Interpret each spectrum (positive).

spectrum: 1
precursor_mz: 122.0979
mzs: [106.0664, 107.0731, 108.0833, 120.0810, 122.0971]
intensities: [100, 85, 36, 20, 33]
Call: Likely formula C8H11N ([M+H]+, ion C8H12N+). This scan alone may not settle the call. Estimated probability 0.82. Observed at 8.2 min.
Structure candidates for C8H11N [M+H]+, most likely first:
2,4,6-Trimethylpyridine, Cc1cc(C)nc(C)c1 (11%)
N,N-Dimethylaniline, CN(C)c1ccccc1 (5%)
not listed (84%)

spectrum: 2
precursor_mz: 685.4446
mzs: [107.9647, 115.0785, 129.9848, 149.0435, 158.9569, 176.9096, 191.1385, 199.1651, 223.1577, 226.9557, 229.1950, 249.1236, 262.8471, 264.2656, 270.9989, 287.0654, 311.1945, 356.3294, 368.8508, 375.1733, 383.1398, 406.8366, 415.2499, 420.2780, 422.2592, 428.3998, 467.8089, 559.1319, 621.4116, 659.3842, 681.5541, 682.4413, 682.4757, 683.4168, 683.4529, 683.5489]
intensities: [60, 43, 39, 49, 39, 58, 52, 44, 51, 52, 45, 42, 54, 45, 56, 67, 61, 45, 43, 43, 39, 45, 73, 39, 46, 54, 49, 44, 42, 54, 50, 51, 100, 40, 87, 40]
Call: Best ion formula, uncertain: C42H63NaO4P+. This ion alone may not settle the call. Observed at 8.3 min.

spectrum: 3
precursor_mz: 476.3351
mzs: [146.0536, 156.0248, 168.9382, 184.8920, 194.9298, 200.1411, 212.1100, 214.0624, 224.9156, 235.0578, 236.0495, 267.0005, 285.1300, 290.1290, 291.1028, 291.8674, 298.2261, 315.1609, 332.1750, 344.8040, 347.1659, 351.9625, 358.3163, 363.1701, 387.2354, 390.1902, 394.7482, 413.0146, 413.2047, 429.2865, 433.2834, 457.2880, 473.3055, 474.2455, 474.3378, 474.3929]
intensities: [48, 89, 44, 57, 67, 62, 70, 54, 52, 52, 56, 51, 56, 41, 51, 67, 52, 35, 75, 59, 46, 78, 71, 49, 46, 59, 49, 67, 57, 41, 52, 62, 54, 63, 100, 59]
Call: Best ion formula, uncertain: C28H47NO3P+. This scan alone may not settle the call. Some main peaks are unassigned, so the spectrum may be mixed. Observed at 8.1 min.

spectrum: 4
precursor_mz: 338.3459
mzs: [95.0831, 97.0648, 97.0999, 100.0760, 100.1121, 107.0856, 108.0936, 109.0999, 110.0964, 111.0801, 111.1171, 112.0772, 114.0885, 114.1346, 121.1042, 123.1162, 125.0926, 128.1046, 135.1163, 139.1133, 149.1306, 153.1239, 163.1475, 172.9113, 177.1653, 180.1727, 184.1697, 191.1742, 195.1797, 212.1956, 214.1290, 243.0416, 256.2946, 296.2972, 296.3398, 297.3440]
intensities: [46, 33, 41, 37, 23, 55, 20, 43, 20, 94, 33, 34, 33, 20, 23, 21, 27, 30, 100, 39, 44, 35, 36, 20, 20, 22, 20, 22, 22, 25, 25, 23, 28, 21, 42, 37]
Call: Mass differences fit C3H6 to 296.2972. Likely formula C22H43NO ([M+H]+, ion C22H44NO+). This scan alone may not settle the call. Estimated probability 0.75. Observed at 8.2 min.

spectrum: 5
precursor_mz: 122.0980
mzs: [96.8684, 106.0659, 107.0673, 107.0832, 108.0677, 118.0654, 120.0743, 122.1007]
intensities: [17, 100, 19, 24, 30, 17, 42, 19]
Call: Best ion formula, uncertain: C8H12N+. This scan alone may not settle the call. Some main peaks are unassigned, so the spectrum may be mixed. Observed at 8.2 min.

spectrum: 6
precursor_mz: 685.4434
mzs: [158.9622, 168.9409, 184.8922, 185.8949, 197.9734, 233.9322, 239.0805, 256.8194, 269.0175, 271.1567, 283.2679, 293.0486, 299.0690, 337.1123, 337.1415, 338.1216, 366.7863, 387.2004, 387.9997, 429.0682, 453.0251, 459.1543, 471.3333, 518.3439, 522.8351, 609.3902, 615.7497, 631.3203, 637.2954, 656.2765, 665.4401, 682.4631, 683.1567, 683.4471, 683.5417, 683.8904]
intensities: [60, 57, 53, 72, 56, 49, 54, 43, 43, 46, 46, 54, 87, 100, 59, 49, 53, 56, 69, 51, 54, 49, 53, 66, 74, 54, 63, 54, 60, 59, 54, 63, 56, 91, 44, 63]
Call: Best ion formula, uncertain: C42H63NaO4P+. This ion alone may not settle the call. Observed at 8.3 min.

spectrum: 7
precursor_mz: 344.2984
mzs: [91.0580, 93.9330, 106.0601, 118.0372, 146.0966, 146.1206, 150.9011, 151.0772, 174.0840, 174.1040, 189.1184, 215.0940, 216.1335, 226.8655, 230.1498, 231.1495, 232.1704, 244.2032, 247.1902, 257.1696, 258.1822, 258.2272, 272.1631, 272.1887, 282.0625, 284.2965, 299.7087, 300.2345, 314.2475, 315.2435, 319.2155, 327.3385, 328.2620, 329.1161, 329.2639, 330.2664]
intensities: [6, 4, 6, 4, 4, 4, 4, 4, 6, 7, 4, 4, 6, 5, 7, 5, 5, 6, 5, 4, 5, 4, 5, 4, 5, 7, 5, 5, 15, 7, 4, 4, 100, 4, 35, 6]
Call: Best ion formula, uncertain: C23H38NO+. This scan alone may not settle the call. Estimated probability 0.72. Observed at 8.4 min.

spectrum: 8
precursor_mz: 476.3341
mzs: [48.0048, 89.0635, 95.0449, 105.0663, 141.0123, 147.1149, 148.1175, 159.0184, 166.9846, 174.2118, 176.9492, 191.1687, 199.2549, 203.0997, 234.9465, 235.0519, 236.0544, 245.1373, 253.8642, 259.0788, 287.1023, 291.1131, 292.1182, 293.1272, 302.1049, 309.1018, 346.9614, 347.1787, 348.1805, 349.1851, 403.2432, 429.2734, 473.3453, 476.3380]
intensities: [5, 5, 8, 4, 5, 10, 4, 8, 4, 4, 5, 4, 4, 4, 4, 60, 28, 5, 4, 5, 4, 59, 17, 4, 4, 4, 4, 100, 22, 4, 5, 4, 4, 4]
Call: Tentatively bis(2,4-ditert-butylphenyl) hydrogen phosphite, CC(C)(C)c1ccc(OP(O)Oc2ccc(C(C)(C)C)cc2C(C)(C)C)c(C(C)(C)C)c1 (C28H43O3P, [M+NH4]+). This scan alone may not settle the call. Estimated probability 0.53. Observed at 8.1 min.
Structure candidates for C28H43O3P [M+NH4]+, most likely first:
bis(2,4-ditert-butylphenyl) hydrogen phosphite, CC(C)(C)c1ccc(OP(O)Oc2ccc(C(C)(C)C)cc2C(C)(C)C)c(C(C)(C)C)c1 (53%)
not listed (47%)

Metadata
Acquired on: maXis
Extract: methanol
Dose: 10 µM
Run type: standard
Study: NIH Pharmacologically Active Library
Repository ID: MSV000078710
